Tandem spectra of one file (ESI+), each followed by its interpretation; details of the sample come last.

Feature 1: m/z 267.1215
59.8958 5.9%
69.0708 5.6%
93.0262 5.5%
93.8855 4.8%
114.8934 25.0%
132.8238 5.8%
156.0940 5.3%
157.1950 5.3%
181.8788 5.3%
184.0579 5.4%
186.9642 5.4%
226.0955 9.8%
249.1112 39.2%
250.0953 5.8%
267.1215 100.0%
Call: Precursor loses NH3 to 250.0953, H2O to 249.1112. The ion is C10H20KN4O2+. Another ion of the same compound would help confirm this. Elutes at 182 s.

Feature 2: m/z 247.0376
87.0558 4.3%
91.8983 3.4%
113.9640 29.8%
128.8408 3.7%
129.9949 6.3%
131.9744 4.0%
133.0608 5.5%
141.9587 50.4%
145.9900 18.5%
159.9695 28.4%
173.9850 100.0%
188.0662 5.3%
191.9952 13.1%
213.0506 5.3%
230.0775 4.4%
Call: Reads as inorganic or metal-containing ion. Confidence 0.80. Elutes at 182 s.

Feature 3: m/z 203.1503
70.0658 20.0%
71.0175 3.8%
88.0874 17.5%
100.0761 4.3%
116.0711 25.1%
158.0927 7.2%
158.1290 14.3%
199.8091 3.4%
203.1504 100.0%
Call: Precursor loses CH3NO to 158.1290, C2H7N to 158.0927. Tentatively Symmetric dimethylarginine, CN=C(NC)NCCCC(N)C(=O)O (C8H18N4O2, [M+H]+). Class: Carboxylic acids and derivatives. Confidence 0.52. Elutes at 183 s.
Chance of each structure for C8H18N4O2 [M+H]+: 0.52 Symmetric dimethylarginine, CN=C(NC)NCCCC(N)C(=O)O | 0.12 N,N-dimethylarginine, [H]N=C(NCCCC(N)C(=O)O)N(C)C | 0.36 something else

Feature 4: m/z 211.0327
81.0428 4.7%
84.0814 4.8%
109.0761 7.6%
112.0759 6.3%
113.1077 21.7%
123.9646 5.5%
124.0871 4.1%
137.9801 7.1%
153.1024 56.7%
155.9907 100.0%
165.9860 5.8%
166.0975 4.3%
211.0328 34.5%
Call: No confident formula. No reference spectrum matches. Elutes at 183 s.

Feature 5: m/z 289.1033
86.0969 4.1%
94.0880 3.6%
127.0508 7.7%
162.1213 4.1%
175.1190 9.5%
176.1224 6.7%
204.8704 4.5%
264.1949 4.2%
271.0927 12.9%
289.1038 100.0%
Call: Precursor loses H2O to 271.0927. The ion is C10H19KN4NaO2+. Another ion of the same compound would help confirm this. Elutes at 184 s.

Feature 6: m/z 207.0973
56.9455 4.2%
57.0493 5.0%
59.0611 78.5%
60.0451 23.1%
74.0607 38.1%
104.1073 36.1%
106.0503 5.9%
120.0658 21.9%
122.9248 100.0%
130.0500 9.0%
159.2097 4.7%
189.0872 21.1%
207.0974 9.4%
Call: Precursor loses H2O to 189.0872. Main product ions: 189.0872 C7H13N2O4+, 120.0658 C4H10NO3+, 104.1073 C5H14NO+, 74.0607 C3H8NO+, 60.0451 C2H6NO+, 59.0611 C2H7N2+. Ion C7H15N2O5+, likely [M+H]+ of C7H14N2O5; structure open. Class: Carboxylic acids and derivatives. Confidence 0.94. Elutes at 184 s.
Chance of each structure for C7H14N2O5 [M+H]+: 0.30 Serinylthreonine, CC(O)C(NC(=O)C(N)CO)C(=O)O | 0.70 something else

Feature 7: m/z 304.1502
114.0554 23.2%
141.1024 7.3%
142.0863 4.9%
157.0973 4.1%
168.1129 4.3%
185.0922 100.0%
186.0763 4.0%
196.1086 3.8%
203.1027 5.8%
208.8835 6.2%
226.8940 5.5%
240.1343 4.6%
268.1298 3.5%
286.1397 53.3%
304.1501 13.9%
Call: Precursor loses H2O to 286.1397. [M+H]+ of C12H21N3O6, probably Nicotianamine, NC(CCNC(CCN1CCC1C(=O)O)C(=O)O)C(=O)O. Class: Carboxylic acids and derivatives. Confidence 0.75. Elutes at 184 s.
Chance of each structure for C12H21N3O6 [M+H]+: 0.75 Nicotianamine, NC(CCNC(CCN1CCC1C(=O)O)C(=O)O)C(=O)O | 0.25 something else

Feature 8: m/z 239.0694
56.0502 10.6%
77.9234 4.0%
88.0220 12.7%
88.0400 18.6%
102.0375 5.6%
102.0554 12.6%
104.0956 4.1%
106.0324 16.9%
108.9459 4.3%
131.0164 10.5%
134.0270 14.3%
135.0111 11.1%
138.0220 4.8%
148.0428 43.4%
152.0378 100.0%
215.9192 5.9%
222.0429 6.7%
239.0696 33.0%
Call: Assigned ions: 152.0378 C4H10NO3S+, 148.0428 C5H10NO2S+. [M+H]+ of C7H14N2O5S, probably Cystathionine sulfoxide, NC(CC[S+]([O-])CC(N)C(=O)O)C(=O)O. Class: Carboxylic acids and derivatives. Confidence 0.71. Elutes at 185 s.
Chance of each structure for C7H14N2O5S [M+H]+: 0.71 Cystathionine sulfoxide, NC(CC[S+]([O-])CC(N)C(=O)O)C(=O)O | 0.29 something else

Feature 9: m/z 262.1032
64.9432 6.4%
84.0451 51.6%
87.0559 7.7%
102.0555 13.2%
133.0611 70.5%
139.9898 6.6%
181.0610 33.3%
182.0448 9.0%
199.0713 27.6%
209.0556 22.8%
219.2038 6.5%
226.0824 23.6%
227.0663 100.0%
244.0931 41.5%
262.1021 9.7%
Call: Precursor loses H2O to 244.0931, H2O + NH3 to 227.0663, 2 H2O to 226.0824, C5H7NO3 to 133.0611. Tentatively glu-asn, NC(=O)CC(NC(=O)C(N)CCC(=O)O)C(=O)O or a related isomer (C9H15N3O6, [M+H]+). Class: Carboxylic acids and derivatives. Confidence 0.54. Elutes at 186 s.
Chance of each structure for C9H15N3O6 [M+H]+: 0.54 glu-asn, NC(=O)CC(NC(=O)C(N)CCC(=O)O)C(=O)O | 0.46 something else

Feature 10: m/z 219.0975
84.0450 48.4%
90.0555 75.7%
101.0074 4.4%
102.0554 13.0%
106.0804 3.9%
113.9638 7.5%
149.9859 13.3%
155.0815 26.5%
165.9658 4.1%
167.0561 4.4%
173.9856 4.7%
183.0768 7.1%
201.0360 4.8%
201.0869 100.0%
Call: Precursor loses H2O to 201.0869, CH2O2 + H2O to 155.0815, C5H7NO3 to 90.0555. Tentatively r-glutamyl alanine, CC(NC(=O)C(N)CCC(=O)O)C(=O)O or a related isomer (C8H14N2O5, [M+H]+). Class: Carboxylic acids and derivatives. Confidence 0.67. Elutes at 186 s.
Chance of each structure for C8H14N2O5 [M+H]+: 0.67 r-glutamyl alanine, CC(NC(=O)C(N)CCC(=O)O)C(=O)O | 0.04 Alanine glutamate, CC(N)C(=O)NC(CCC(=O)O)C(=O)O | 0.29 something else

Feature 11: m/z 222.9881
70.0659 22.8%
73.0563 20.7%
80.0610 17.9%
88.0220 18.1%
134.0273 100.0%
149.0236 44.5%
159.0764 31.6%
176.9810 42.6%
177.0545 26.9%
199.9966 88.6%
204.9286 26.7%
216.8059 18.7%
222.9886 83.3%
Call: No confident formula. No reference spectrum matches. Elutes at 187 s.

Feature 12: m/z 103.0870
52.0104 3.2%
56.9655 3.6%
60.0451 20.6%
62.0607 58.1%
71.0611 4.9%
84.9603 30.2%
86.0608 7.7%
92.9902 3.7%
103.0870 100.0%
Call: Precursor loses NH3 to 86.0608. Best ion formula, uncertain: C4H11N2O+. A better scan would help confirm this. Confidence 0.67. Elutes at 187 s.

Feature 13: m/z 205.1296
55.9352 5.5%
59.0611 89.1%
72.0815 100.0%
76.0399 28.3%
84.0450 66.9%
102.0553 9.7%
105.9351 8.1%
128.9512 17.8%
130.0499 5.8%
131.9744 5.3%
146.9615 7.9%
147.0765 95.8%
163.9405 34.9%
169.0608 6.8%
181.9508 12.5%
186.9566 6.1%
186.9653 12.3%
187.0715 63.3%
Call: Fragment formulas: 147.0765 C5H11N2O3+, 72.0815 C4H10N+, 59.0611 C2H7N2+. Best ion formula, uncertain: C7H17N4O3+. Confidence 0.51. Elutes at 187 s.

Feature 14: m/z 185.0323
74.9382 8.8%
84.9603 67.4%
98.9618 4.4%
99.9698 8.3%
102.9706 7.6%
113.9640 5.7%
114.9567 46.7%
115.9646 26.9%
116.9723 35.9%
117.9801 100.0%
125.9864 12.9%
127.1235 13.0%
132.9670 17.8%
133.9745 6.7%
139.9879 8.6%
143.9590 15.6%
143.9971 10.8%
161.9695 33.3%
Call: The ion is C5H10KN2O3+. Another ion of the same compound would help confirm this. Elutes at 188 s.

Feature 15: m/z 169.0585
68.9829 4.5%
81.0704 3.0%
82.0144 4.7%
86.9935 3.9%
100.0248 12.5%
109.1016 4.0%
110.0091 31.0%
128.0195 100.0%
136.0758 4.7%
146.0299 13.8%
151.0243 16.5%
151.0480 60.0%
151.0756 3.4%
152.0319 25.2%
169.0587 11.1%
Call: Precursor loses NH3 to 152.0319, H2O to 151.0480. Tentatively Glutamine, NC(=O)CCC(N)C(=O)O or a related isomer (C5H10N2O3, [M+Na]+). Confidence 0.58. Elutes at 189 s.
Chance of each structure for C5H10N2O3 [M+Na]+: 0.37 Glutamine, NC(=O)CCC(N)C(=O)O | 0.04 Isoglutamine, NC(=O)C(N)CCC(=O)O | 0.59 something else

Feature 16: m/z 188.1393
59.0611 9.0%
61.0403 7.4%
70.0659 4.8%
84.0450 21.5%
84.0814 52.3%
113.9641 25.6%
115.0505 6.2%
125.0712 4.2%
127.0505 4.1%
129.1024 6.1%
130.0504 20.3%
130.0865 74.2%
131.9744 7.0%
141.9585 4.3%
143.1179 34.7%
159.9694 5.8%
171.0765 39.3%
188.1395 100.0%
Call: Precursor loses CH3NO to 143.1179. Ion C8H18N3O2+, likely [M+H]+ of C8H17N3O2; structure open. Confidence 0.77. Elutes at 189 s.

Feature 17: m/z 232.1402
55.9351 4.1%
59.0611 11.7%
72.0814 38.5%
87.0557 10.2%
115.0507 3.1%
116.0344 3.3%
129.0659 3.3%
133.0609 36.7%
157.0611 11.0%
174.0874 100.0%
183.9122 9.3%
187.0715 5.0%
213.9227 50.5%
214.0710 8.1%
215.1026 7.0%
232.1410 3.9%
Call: Low-mass fragments fit 174.0874 C6H12N3O3+, 157.0611 C6H9N2O3+, 87.0557 C3H7N2O+, 59.0611 C2H7N2+. No confident formula. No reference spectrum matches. Elutes at 190 s.

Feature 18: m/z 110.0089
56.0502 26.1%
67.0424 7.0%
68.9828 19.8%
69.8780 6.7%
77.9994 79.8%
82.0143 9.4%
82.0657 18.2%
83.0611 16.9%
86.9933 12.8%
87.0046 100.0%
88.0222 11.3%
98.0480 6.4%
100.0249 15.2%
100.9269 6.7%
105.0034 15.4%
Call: Likely magnesium adduct ion: MgC3H4NO2+. Confidence 0.76. Elutes at 190 s.

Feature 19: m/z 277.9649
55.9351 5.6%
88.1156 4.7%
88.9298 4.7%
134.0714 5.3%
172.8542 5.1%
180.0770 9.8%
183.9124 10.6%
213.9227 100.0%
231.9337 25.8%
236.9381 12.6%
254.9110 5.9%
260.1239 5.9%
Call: Reads as inorganic or metal-containing ion. Confidence 0.80. Elutes at 191 s.

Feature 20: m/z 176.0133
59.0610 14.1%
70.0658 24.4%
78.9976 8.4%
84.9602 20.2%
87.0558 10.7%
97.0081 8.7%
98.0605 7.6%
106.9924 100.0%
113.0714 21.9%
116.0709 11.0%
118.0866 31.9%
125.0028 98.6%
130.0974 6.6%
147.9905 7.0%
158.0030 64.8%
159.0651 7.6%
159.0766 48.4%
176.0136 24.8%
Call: Precursor loses H2O to 158.0030. No confident formula. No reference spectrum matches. Elutes at 191 s.

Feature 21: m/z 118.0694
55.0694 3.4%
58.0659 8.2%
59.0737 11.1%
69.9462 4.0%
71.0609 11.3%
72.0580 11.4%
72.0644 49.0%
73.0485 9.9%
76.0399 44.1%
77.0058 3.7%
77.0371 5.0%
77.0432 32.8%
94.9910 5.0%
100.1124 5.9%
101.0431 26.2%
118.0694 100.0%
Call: Precursor loses NH3 to 101.0431, CH3NO to 73.0485, CH2O2 to 72.0644. The ion is C4H9N2O2+. What was isolated is the M+1 isotope of that ion. Elutes at 191 s.

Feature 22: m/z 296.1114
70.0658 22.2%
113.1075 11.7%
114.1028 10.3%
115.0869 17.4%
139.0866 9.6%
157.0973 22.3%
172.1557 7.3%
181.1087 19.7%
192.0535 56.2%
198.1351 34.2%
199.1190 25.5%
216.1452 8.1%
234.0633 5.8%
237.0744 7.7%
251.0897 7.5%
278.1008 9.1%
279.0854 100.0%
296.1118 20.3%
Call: Precursor loses NH3 to 279.0854, H3PO4 to 198.1351. Best ion formula, uncertain: C8H19N5O5P+. Confidence 0.54. Elutes at 192 s.
Chance of each structure for C8H18N5O5P [M+H]+: 0.13 CC(=O)NC(CCCNC(=N)NP(=O)(O)O)C(N)=O (in silico) | 0.87 something else

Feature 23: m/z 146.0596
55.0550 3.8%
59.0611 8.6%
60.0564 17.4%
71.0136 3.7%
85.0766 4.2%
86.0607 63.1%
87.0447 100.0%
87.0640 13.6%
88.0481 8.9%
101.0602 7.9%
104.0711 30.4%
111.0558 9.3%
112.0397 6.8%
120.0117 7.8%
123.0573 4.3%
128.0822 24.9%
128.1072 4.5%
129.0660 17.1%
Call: Low-mass fragments fit 101.0602 C5H9O2+, 87.0447 C4H7O2+. No confident formula. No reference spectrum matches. Elutes at 193 s.

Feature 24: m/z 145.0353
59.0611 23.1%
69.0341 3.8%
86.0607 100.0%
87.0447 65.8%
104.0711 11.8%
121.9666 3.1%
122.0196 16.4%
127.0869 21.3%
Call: No confident formula. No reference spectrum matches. Elutes at 193 s.

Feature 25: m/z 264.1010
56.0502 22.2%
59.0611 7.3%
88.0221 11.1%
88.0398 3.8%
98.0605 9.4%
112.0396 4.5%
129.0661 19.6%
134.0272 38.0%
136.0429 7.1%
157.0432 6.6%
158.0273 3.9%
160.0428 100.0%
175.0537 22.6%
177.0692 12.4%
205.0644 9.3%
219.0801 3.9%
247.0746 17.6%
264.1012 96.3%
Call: Precursor loses NH3 to 247.0746. Assigned ions: 160.0428 C6H10NO2S+, 134.0272 C4H8NO2S+. Ion C9H18N3O4S+, likely [M+H]+ of C9H17N3O4S; structure open. Class: Carboxylic acids and derivatives. Confidence 0.75. Elutes at 193 s.

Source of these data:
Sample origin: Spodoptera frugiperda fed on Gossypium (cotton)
MS platform: Q Exactive
Preparation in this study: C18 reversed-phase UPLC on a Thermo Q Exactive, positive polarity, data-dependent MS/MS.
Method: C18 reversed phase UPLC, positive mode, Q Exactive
Material: larval midgut content
Study: Massive Cotton pos gutcontent faeces
